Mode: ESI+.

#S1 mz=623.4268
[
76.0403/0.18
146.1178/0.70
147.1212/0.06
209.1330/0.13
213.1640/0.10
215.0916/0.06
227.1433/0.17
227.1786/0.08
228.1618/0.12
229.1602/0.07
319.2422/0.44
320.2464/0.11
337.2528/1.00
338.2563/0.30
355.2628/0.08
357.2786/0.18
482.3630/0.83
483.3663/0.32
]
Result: Ion formula probably C34H59N2O8+. It comes off at 14.5 min.
Assigned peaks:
  76.0403 C2H6NO2+
  146.1178 C7H16NO2+
  209.1330 C16H17+
  213.1640 C16H21+
  215.0916 C10H15O5+
  227.1433 C16H19O+
  228.1618 C15H20N2+•
  229.1602 C16H21O+
  319.2422 C24H31+
  337.2528 C24H33O+
  355.2628 C24H35O2+
  357.2786 C24H37O2+
  482.3630 C31H48NO3+

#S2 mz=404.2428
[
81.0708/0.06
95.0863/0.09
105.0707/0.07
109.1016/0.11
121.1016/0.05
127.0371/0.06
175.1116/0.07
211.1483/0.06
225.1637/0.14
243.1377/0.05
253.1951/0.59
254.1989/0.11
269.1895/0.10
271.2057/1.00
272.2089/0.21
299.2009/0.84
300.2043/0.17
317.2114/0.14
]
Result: Ion formula probably C23H34NO5+. It comes off at 14.5 min.
Assigned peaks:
  81.0708 C6H9+
  95.0863 C7H11+
  105.0707 C8H9+
  109.1016 C8H13+
  121.1016 C9H13+
  175.1116 C12H15O+
  211.1483 C16H19+
  225.1637 C17H21+
  243.1377 C16H19O2+
  253.1951 C19H25+
  269.1895 C19H25O+
  271.2057 C19H27O+
  299.2009 C20H27O2+
  317.2114 C20H29O3+ loss of C3H5NO2

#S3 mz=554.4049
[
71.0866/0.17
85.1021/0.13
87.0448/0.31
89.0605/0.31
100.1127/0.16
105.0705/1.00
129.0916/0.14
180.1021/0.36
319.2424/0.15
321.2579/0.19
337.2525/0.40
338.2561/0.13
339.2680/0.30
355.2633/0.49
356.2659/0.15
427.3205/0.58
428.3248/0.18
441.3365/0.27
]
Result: Ion formula probably C31H56NO7+. It comes off at 14.5 min.
Assigned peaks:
  71.0866 C5H11+
  85.1021 C6H13+
  87.0448 C4H7O2+
  105.0705 C8H9+
  129.0916 C7H13O2+
  180.1021 C10H14NO2+
  427.3205 C28H43O3+
  441.3365 C29H45O3+

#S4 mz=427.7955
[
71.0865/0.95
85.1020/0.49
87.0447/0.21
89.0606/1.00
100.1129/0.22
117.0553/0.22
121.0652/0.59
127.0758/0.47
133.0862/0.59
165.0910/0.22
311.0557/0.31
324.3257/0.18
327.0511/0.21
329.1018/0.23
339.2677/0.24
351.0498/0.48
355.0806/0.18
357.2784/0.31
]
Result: By mass alone: 127.0758 C7H11O2+, 117.0553 C5H9O3+, 100.1129 C6H14N+, 89.0606 C4H9O2+, 87.0447 C4H7O2+, 85.1020 C6H13+, 71.0865 C5H11+. No formula scored well. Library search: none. It comes off at 14.6 min.

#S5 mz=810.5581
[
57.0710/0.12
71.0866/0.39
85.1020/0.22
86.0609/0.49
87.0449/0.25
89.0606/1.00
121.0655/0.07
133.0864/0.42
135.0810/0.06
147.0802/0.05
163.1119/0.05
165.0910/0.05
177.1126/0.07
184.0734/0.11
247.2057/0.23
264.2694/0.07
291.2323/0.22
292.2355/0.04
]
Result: Ion formula probably C41H80NO14+. This scan alone may not settle the call. It comes off at 14.6 min.
Assigned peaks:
  57.0710 C4H9+
  71.0866 C5H11+
  85.1020 C6H13+
  87.0449 C4H7O2+
  89.0606 C4H9O2+
  133.0864 C6H13O3+
  147.0802 C10H11O+
  163.1119 C11H15O+
  165.0910 C10H13O2+
  177.1126 C8H17O4+
  184.0734 C9H12O4+•
  247.2057 C17H27O+
  264.2694 C18H34N+
  291.2323 C19H31O2+

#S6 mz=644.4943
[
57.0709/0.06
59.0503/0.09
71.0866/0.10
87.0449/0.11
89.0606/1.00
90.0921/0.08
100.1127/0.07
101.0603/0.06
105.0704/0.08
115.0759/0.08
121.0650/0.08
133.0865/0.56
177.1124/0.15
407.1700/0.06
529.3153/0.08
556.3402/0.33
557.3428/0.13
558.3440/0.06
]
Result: Tentatively CCCCCCCCCCCCOCCOCCOCCOCCOCCOCCOCCOCCOCCOCCO or a related isomer (C32H66O11, [M+NH4]+). It comes off at 14.6 min.
Assigned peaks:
  57.0709 C4H9+
  71.0866 C5H11+
  87.0449 C4H7O2+
  89.0606 C4H9O2+
  101.0603 C5H9O2+
  105.0704 C8H9+
  115.0759 C6H11O2+
  133.0865 C6H13O3+
  177.1124 C8H17O4+
Structure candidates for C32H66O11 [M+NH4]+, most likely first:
  CCCCCCCCCCCCOCCOCCOCCOCCOCCOCCOCCOCCOCCOCCO, p=0.59
  other, p=0.41

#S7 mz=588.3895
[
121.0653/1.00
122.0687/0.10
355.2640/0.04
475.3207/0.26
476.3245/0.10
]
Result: Ion C34H54NO7+, likely [M+NH4]+ of C34H50O7; structure open. It comes off at 14.6 min.
Assigned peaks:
  355.2640 C24H35O2+
  475.3207 C32H43O3+
Structure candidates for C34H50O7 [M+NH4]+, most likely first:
  COc1ccc(COC(=O)CCC(C)C2CCC3C4C(OC(C)=O)CC5CC(O)CCC5(C)C4CC(O)C23C)cc1 (in silico), p=0.08
  COc1ccc(COC(=O)CCC(C)C2CCC3C4C(O)CC5CC(OC(C)=O)CCC5(C)C4CC(O)C23C)cc1 (in silico), p=0.04
  other, p=0.88

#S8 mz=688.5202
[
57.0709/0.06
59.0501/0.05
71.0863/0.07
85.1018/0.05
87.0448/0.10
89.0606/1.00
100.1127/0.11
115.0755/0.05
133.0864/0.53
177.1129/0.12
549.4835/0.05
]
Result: Ion C34H74NO12+, likely [M+NH4]+ of C34H70O12; structure open. It comes off at 14.6 min.
Assigned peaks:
  57.0709 C4H9+
  59.0501 C3H7O+
  71.0863 C5H11+
  85.1018 C6H13+
  87.0448 C4H7O2+
  89.0606 C4H9O2+
  115.0755 C6H11O2+
  133.0864 C6H13O3+
  177.1129 C8H17O4+
Structure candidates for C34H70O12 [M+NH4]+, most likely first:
  CCCCCCCCCCCCOCCOCCOCCOCCOCCOCCOCCOCCOCCOCCOCCO, p=0.36
  CCCCCCCCCCC(C)OCCOCCOCCOCCOCCOCCOCCOCCOCCOCCOCCO (in silico), p=0.04
  other, p=0.60

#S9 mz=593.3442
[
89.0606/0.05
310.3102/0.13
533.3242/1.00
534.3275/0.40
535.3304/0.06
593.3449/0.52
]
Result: Ion C34H50NaO7+, likely [M+Na]+ of C34H50O7; structure open. It comes off at 14.6 min.
Assigned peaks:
  533.3242 C32H46NaO5+ loss of C2H4O2
  593.3449 C34H50NaO7+ precursor

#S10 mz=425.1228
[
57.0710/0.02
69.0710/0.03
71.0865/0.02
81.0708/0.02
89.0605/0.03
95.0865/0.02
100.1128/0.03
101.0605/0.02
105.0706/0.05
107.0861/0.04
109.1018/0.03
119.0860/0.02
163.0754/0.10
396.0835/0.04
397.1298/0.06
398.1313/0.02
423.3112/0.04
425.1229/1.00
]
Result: Ion formula probably C23H21O8+. It comes off at 14.6 min.
Assigned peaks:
  57.0710 C4H9+
  69.0710 C5H9+
  71.0865 C5H11+
  81.0708 C6H9+
  89.0605 C4H9O2+
  95.0865 C7H11+
  101.0605 C5H9O2+
  105.0706 C8H9+
  107.0861 C8H11+
  109.1018 C8H13+
  119.0860 C9H11+
  163.0754 C10H11O2+
  396.0835 C21H16O8+•
  397.1298 C22H21O7+ loss of CO
  425.1229 C23H21O8+ precursor

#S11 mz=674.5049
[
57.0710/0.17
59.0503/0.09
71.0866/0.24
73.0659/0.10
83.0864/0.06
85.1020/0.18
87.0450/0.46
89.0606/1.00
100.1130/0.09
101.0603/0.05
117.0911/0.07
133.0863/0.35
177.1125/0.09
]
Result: Tentatively CCCCCCCCCCCOCCOCCOCCOCCOCCOCCOCCOCCOCCOCCOCCO or a related isomer (C33H68O12, [M+NH4]+). Likely class: Organooxygen compounds. It comes off at 14.6 min.
Assigned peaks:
  57.0710 C4H9+
  59.0503 C3H7O+
  71.0866 C5H11+
  73.0659 C4H9O+
  83.0864 C6H11+
  85.1020 C6H13+
  87.0450 C4H7O2+
  89.0606 C4H9O2+
  101.0603 C5H9O2+
  117.0911 C6H13O2+
  133.0863 C6H13O3+
  177.1125 C8H17O4+
Structure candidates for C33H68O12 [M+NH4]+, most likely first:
  CCCCCCCCCCCOCCOCCOCCOCCOCCOCCOCCOCCOCCOCCOCCO, p=0.64
  other, p=0.36

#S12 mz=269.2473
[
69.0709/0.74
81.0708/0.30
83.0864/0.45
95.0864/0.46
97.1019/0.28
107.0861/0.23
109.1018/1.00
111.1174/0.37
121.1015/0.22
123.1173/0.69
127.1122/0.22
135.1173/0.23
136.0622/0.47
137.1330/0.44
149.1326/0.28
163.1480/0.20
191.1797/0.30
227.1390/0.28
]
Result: By mass alone: 137.1330 C10H17+, 127.1122 C8H15O+, 123.1173 C9H15+, 111.1174 C8H15+, 109.1018 C8H13+, 97.1019 C7H13+, 95.0864 C7H11+, 83.0864 C6H11+, 81.0708 C6H9+, 69.0709 C5H9+. No formula scored well. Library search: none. It comes off at 14.6 min.

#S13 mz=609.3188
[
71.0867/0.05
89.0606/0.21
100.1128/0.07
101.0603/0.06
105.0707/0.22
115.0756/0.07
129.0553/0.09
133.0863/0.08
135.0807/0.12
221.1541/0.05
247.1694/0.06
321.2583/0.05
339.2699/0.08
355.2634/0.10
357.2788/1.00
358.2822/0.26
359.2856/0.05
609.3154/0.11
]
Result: Ion formula probably C34H50KO7+. Another ion of the same compound would help confirm this. It comes off at 14.6 min.
Assigned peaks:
  71.0867 C5H11+
  101.0603 C5H9O2+
  105.0707 C8H9+
  115.0756 C6H11O2+
  129.0553 C6H9O3+
  221.1541 C14H21O2+
  247.1694 C16H23O2+
  321.2583 C24H33+
  339.2699 C24H35O+
  357.2788 C24H37O2+
  609.3154 C34H50KO7+ precursor

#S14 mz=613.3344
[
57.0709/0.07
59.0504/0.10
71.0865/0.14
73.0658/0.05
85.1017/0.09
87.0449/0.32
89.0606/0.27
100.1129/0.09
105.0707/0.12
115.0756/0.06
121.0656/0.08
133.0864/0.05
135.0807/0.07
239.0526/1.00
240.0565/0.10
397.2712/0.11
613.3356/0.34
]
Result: Ion C33H50NaO9+, likely [M+Na]+ of C33H50O9; structure open. It comes off at 14.7 min.
Assigned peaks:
  57.0709 C4H9+
  71.0865 C5H11+
  73.0658 C4H9O+
  85.1017 C6H13+
  87.0449 C4H7O2+
  105.0707 C8H9+
  115.0756 C6H11O2+
  239.0526 C9H12NaO6+
  397.2712 C24H38NaO3+
  613.3356 C33H50NaO9+ precursor

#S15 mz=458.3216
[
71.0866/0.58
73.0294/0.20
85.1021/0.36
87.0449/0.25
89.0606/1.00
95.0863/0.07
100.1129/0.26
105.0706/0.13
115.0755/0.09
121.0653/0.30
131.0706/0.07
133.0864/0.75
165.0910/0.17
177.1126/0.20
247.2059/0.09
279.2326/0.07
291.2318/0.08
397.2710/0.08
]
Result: By mass alone: 133.0864 C6H13O3+, 105.0706 C8H9+, 100.1129 C6H14N+, 95.0863 C7H11+, 89.0606 C4H9O2+, 87.0449 C4H7O2+, 85.1021 C6H13+, 73.0294 C3H5O2+, 71.0866 C5H11+. Tentative formulas, best first: C23H44N3O6+ 0.27. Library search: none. It comes off at 14.7 min.

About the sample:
Organism or sample type: Fusarium fujikuroi
Mass spectrometer: Q Exactive
Study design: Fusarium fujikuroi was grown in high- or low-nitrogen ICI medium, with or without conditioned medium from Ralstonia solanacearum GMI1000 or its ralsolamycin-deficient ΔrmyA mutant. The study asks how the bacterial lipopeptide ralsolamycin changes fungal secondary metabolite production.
Material: culture extract
Medium: low-nitrogen ICI medium (6 mM NH4NO3)
Treatment: conditioned medium of R. solanacearum GMI1000 (ralsolamycin producer)
Data set: Fusarium
Accession: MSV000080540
